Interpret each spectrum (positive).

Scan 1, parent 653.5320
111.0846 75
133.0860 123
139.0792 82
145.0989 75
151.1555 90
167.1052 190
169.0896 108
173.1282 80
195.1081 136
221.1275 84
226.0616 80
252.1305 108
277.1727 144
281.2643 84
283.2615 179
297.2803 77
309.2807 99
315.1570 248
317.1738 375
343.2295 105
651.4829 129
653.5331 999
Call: No formula scored well. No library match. Observed at 9.9 min.

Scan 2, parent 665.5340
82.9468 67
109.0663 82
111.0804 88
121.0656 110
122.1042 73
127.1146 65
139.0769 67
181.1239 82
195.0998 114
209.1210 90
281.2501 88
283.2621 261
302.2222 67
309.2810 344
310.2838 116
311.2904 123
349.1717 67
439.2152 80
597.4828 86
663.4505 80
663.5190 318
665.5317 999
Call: Low-mass fragments fit 121.0656 C8H9O+. No formula scored well. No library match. Observed at 9.9 min.

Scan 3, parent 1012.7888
117.0912 90 C6H13O2+
133.0878 71
163.0754 69 C10H11O2+
175.1332 73 C9H19O3+
223.1342 65 C13H19O3+
226.9498 157
227.2006 999 C14H27O2+
228.2041 369
255.2352 148
256.2357 88
275.1611 79
283.1530 62 C15H23O5+
283.2638 163 C18H35O2+
311.2941 855 C20H39O2+
312.2714 109
312.2988 228
313.3639 62
375.2226 77
378.2392 73
833.9510 62
956.7073 64
1012.7836 348 C54H110NO15+ (precursor)
Call: [M+NH4]+ of C54H106O15; probably CCCCCCCCCCCCCCCCCC(=O)OCCOCCOCCOCCOCCOCCOCCOCCOCCOCCOCCOCCOC(=O)CCCCCCCCCCC or a near isomer. Likely class: Glycerolipids. A better scan would help confirm this. Observed at 9.9 min.
Possible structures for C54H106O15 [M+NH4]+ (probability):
- CCCCCCCCCCCCCCCCCC(=O)OCCOCCOCCOCCOCCOCCOCCOCCOCCOCCOCCOCCOC(=O)CCCCCCCCCCC 0.70
- none of these 0.30

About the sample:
Sample origin: Homo sapiens
Acquired on: maXis
Preparation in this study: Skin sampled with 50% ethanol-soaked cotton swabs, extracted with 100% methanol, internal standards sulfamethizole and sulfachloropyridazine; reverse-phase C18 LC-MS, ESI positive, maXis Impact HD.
Side: Right
Material: hand skin swab
Clinical group: transplant recipients, chronic illness
Extract: methanol 100%
Treatment: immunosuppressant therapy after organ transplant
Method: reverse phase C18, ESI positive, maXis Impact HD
Time: lab visit
Data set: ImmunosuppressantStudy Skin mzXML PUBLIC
